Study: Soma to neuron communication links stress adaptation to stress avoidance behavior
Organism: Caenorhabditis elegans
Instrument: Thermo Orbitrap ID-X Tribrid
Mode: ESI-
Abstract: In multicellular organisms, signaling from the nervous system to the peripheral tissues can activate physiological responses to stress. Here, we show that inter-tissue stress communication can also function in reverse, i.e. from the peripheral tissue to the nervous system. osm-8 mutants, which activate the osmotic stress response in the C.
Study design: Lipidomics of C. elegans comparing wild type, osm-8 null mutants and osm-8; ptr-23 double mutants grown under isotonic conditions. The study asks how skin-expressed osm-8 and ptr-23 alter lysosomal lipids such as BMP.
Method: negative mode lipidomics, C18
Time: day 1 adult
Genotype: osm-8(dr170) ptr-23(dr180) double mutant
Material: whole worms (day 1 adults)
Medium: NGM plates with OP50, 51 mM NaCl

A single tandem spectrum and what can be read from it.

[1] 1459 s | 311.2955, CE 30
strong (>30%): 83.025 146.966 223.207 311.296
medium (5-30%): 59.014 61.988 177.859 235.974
Ion formula probably C20H39O2-. This scan alone may not settle the call. The spectrum may be mixed.
